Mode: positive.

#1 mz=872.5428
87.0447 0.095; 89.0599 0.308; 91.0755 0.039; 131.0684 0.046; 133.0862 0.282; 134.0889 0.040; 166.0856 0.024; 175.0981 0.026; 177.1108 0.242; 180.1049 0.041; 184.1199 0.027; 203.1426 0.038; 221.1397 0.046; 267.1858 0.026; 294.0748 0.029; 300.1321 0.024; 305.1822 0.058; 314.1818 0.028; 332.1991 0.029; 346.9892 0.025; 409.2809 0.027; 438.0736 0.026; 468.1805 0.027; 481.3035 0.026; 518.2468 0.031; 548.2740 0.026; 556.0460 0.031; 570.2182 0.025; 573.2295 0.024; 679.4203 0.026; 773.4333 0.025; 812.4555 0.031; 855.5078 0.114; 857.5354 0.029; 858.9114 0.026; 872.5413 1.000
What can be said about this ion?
Likely OCCOCCOCCOCCOCCOCCOCCOCCOCCOCCOCCOCCOCCOCCOCCOCCOCCOCCOCCO (C38H78O20, [M+NH4]+). Likely class: Organooxygen compounds. Retention time: 3.3 min.
Chance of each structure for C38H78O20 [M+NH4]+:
  OCCOCCOCCOCCOCCOCCOCCOCCOCCOCCOCCOCCOCCOCCOCCOCCOCCOCCOCCO 0.72
  not listed 0.28
Annotated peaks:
  m/z 872.5413 C38H82NO20+ precursor
  m/z 438.0736 C11H20NO17+
  m/z 409.2809 C20H41O8+
  m/z 314.1818 C12H28NO8+
  m/z 221.1397 C10H21O5+ (*CCOCCOCCOCCOCCO)
  m/z 203.1426 C14H19O+
  m/z 133.0862 C6H13O3+ (*CCOCCOCCO)
  m/z 91.0755 C4H11O2+ (*CCOCCO)
  m/z 89.0599 C4H9O2+ (*CCOCCO)
  m/z 87.0447 C4H7O2+

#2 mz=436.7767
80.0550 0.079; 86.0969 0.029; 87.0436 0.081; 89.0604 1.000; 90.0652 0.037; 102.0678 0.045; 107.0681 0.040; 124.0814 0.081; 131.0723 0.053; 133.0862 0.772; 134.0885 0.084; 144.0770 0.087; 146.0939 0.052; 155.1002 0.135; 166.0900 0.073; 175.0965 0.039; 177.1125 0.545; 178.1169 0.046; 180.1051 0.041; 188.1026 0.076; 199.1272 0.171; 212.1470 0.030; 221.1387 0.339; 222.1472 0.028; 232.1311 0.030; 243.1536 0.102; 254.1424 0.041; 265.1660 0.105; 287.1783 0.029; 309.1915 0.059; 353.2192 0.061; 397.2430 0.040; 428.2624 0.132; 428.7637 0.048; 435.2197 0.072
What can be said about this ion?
Small ions: 144.0770 C5H10N3O2+, 133.0862 C6H13O3+, 89.0604 C4H9O2+, 87.0436 C4H7O2+. Possible markers: 133.0862 (polyethylene glycol unit), 89.0604 (polyethylene glycol unit). Retention time: 3.3 min.

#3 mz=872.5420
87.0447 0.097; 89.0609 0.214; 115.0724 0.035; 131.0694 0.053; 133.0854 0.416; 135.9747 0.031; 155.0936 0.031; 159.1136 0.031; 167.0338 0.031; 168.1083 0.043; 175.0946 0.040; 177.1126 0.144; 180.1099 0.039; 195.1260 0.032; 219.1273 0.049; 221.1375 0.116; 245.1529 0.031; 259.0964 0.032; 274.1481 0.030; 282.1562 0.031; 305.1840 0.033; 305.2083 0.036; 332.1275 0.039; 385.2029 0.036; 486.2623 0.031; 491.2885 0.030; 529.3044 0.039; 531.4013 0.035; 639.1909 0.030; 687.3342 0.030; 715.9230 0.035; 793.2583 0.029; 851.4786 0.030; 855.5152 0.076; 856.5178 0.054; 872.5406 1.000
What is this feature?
Likely OCCOCCOCCOCCOCCOCCOCCOCCOCCOCCOCCOCCOCCOCCOCCOCCOCCOCCOCCO (C38H78O20, [M+NH4]+). Retention time: 3.3 min.
Chance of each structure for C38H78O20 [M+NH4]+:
  OCCOCCOCCOCCOCCOCCOCCOCCOCCOCCOCCOCCOCCOCCOCCOCCOCCOCCOCCO 0.72
  not listed 0.28
Annotated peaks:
  m/z 872.5406 C38H82NO20+ precursor
  m/z 855.5152 C38H79O20+ (loss of NH3)
  m/z 385.2029 C23H29O5+
  m/z 332.1275 C21H18NO3+
  m/z 282.1562 C11H24NO7+
  m/z 259.0964 C15H15O4+
  m/z 245.1529 C16H21O2+
  m/z 177.1126 C8H17O4+ (*CCOCCOCCOCCO)
  m/z 167.0338 C8H7O4+
  m/z 133.0854 C6H13O3+ (*CCOCCOCCO)
  m/z 89.0609 C4H9O2+ (*CCOCCO)
  m/z 87.0447 C4H7O2+

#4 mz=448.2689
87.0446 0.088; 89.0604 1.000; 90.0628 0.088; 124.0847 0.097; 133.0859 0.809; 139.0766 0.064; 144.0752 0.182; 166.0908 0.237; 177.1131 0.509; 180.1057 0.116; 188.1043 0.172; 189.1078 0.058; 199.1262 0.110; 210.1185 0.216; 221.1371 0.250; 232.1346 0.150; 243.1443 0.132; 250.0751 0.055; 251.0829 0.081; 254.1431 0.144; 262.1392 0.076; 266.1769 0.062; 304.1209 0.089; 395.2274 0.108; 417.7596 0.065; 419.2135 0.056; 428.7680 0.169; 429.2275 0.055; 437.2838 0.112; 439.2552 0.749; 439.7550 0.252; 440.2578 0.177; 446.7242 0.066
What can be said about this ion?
Small ions: 89.0604 C4H9O2+, 87.0446 C4H7O2+. Possible markers: 89.0604 (polyethylene glycol unit). Retention time: 3.3 min.

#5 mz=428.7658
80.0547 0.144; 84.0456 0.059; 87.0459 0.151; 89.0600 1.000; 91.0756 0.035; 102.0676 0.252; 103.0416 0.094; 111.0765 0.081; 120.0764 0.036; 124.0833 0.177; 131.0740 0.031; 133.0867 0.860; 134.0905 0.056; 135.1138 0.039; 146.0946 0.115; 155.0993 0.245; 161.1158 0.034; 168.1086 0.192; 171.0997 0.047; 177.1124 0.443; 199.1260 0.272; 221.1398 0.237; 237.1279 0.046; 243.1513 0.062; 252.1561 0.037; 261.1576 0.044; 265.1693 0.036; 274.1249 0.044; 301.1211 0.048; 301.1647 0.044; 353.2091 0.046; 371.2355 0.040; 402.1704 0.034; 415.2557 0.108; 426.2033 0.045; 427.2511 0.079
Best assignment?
Small ions: 133.0867 C6H13O3+, 89.0600 C4H9O2+. Possible markers: 133.0867 (polyethylene glycol unit), 89.0600 (polyethylene glycol unit). Retention time: 3.3 min.

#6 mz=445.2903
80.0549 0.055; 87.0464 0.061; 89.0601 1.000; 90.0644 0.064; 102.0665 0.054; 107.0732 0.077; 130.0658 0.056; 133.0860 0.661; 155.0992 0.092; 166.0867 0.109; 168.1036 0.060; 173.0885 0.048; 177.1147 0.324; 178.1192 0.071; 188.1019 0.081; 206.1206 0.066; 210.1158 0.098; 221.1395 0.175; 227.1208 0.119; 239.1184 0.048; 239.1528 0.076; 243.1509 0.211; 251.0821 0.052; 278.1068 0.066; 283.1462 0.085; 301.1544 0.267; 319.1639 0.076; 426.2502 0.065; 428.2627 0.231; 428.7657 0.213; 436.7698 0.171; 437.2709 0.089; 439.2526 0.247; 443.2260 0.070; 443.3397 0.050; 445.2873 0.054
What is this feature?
Small ions: 130.0658 C9H8N+, 102.0665 C3H8N3O+, 89.0601 C4H9O2+. Possible markers: 89.0601 (polyethylene glycol unit). Retention time: 3.3 min.

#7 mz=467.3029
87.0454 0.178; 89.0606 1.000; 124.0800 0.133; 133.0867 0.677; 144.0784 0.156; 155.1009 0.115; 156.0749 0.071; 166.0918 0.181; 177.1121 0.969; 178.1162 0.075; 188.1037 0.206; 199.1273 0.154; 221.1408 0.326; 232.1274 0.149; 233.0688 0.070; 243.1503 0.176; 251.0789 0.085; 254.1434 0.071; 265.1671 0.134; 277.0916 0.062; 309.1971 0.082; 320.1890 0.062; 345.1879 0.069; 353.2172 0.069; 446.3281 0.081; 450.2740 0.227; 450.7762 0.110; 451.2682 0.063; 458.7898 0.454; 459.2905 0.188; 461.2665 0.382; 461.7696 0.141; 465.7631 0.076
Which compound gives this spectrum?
Best ion formula, uncertain: C26H43O7+. This scan alone may not settle the call. Retention time: 3.3 min.

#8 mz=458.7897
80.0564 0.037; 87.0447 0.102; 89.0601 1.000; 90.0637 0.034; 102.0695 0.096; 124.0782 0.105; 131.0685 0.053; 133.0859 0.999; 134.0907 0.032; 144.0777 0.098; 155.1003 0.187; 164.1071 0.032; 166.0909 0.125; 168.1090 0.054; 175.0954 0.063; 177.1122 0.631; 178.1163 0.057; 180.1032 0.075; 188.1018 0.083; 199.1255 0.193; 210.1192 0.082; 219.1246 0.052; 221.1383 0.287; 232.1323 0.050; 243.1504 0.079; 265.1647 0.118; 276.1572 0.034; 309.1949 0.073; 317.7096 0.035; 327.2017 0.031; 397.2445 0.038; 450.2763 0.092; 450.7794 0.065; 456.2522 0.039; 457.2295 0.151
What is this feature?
Small ions: 89.0601 C4H9O2+, 87.0447 C4H7O2+. Possible markers: 89.0601 (polyethylene glycol unit). Retention time: 3.4 min.

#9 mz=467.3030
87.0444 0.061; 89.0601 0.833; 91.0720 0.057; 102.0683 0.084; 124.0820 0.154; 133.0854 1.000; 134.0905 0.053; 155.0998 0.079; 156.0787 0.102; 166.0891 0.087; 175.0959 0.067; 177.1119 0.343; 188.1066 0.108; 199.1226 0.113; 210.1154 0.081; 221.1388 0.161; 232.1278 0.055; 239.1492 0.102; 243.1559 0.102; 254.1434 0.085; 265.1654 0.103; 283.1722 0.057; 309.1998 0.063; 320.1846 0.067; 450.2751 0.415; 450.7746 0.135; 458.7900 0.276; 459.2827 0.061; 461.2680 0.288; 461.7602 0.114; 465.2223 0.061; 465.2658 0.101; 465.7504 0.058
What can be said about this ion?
Best ion formula, uncertain: C26H43O7+. This scan alone may not settle the call. Retention time: 3.4 min.
Annotated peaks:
  m/z 265.1654 C12H25O6+
  m/z 239.1492 C10H23O6+
  m/z 175.0959 C8H15O4+
  m/z 87.0444 C4H7O2+

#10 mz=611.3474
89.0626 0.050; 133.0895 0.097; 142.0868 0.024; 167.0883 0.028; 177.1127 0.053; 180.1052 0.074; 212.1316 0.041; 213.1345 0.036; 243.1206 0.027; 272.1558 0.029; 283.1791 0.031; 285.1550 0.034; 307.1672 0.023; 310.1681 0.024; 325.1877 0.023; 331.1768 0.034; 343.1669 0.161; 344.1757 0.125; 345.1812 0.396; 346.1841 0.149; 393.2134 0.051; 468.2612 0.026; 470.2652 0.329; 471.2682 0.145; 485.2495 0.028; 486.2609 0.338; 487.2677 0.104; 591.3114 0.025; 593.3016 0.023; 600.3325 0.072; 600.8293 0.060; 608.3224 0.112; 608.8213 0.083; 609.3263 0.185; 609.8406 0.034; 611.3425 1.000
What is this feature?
Best ion formula, uncertain: C33H47N4O7+. This scan alone may not settle the call. Retention time: 3.4 min.
Annotated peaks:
  m/z 611.3425 C33H47N4O7+ precursor
  m/z 487.2677 C26H37N3O6+•
  m/z 486.2609 C26H36N3O6+ (loss of C7H11NO)
  m/z 470.2652 C26H36N3O5+ (loss of C7H11NO2)
  m/z 393.2134 C19H29N4O5+
  m/z 345.1812 C19H25N2O4+
  m/z 344.1757 C22H22N3O+
  m/z 343.1669 C19H23N2O4+
  m/z 325.1877 C15H25N4O4+
  m/z 307.1672 C16H23N2O4+
  m/z 285.1550 C12H21N4O4+
  m/z 213.1345 C9H17N4O2+
  m/z 212.1316 C14H16N2+•
  m/z 142.0868 C7H12NO2+
  m/z 133.0895 C9H11N+•

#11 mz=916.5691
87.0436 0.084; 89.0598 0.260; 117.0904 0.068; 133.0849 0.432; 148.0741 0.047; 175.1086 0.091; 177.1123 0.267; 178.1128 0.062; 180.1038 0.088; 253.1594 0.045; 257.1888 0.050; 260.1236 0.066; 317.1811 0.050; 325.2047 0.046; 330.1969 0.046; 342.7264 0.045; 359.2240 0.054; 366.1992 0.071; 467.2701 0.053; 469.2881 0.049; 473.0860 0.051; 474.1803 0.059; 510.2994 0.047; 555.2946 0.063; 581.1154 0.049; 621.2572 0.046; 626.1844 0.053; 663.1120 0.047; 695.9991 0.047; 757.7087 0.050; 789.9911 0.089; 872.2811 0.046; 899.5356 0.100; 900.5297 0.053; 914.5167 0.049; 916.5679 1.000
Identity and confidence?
Best ion formula, uncertain: C40H86NO21+. This scan alone may not settle the call. Retention time: 3.4 min.

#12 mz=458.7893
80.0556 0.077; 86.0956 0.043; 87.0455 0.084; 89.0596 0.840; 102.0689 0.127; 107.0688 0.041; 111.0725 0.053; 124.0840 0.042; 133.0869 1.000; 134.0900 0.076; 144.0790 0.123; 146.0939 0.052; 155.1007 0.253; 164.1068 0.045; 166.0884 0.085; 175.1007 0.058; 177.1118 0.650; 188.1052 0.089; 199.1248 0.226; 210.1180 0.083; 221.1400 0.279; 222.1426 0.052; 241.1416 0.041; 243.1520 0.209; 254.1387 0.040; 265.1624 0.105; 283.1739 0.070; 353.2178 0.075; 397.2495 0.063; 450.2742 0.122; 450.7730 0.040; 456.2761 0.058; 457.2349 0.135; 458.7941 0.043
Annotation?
Small ions: 133.0869 C6H13O3+, 89.0596 C4H9O2+. Possible markers: 133.0869 (polyethylene glycol unit), 89.0596 (polyethylene glycol unit). Retention time: 3.4 min.

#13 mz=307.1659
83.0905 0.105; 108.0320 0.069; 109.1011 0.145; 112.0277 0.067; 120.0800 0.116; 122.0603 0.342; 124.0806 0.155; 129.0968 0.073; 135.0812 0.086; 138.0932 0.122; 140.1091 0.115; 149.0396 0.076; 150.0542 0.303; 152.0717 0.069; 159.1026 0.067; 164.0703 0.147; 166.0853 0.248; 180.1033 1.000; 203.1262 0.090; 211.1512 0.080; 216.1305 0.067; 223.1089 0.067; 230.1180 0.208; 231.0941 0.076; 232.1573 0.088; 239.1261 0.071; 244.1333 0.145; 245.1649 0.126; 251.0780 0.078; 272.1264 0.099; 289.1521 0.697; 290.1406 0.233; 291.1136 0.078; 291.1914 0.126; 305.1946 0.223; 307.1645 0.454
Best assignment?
Best ion formula, uncertain: C16H23N2O4+. Retention time: 3.4 min.
Annotated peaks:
  m/z 307.1645 C16H23N2O4+ precursor
  m/z 290.1406 C16H20NO4+ (loss of NH3)
  m/z 245.1649 C15H21N2O+ (loss of CH2O3)
  m/z 244.1333 C15H18NO2+ (loss of CH5NO2)
  m/z 230.1180 C14H16NO2+ (loss of C2H7NO2)
  m/z 223.1089 C11H15N2O3+ (loss of C5H8O)
  m/z 180.1033 C10H14NO2+ (loss of C6H9NO2)
  m/z 164.0703 C9H10NO2+ (loss of C7H13NO2)
  m/z 159.1026 C8H15O3+ (loss of C8H8N2O)
  m/z 152.0717 C8H10NO2+ (loss of C8H13NO2)
  m/z 135.0812 C9H11O+ (loss of C7H12N2O3)
  m/z 122.0603 C7H8NO+ (loss of C9H15NO3)
  m/z 109.1011 C8H13+ (loss of C8H10N2O4)

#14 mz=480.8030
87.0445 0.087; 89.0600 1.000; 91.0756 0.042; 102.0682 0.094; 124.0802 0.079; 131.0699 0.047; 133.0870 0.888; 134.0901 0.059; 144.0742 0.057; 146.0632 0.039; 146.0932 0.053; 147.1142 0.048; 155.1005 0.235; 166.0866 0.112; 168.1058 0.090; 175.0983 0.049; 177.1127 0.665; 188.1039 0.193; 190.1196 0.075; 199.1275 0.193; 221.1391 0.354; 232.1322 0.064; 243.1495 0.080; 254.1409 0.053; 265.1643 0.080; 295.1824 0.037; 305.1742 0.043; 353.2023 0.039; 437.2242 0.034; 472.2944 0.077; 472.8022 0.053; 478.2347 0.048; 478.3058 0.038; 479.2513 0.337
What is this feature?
Small ions: 133.0870 C6H13O3+, 89.0600 C4H9O2+, 87.0445 C4H7O2+. Possible markers: 133.0870 (polyethylene glycol unit), 89.0600 (polyethylene glycol unit). Retention time: 3.4 min.

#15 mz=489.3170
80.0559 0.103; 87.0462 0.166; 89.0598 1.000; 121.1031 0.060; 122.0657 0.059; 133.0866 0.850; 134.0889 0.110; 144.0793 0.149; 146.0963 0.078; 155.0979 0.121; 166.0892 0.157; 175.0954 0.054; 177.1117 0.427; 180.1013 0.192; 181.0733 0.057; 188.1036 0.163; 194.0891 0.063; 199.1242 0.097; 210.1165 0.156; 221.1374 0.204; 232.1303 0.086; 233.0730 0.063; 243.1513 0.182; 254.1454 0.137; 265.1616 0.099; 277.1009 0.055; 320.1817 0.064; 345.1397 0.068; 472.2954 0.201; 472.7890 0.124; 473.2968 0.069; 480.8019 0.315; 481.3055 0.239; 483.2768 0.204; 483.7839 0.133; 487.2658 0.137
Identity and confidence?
Small ions: 146.0963 C10H12N+, 133.0866 C6H13O3+, 89.0598 C4H9O2+. Possible markers: 133.0866 (polyethylene glycol unit), 89.0598 (polyethylene glycol unit). Retention time: 3.4 min.

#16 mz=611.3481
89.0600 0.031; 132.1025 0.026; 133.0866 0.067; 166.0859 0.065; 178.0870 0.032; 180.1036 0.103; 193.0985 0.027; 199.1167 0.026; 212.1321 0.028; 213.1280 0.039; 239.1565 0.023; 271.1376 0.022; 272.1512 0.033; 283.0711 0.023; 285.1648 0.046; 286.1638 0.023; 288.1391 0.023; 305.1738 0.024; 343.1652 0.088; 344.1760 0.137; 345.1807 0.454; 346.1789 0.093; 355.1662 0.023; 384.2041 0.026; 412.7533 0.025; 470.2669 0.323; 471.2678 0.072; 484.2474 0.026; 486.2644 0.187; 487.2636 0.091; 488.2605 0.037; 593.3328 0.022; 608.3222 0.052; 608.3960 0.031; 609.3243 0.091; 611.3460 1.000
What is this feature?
Small ions: 133.0866 C6H13O3+, 132.1025 C6H14NO2+, 89.0600 C4H9O2+. Retention time: 3.4 min.

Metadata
Sample origin: Homo sapiens
MS platform: maXis
Study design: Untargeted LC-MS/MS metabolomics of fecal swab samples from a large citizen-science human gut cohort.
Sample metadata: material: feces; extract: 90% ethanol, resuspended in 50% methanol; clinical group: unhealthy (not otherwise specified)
Study: AmericanGut3K dataset
Keywords: Fecal
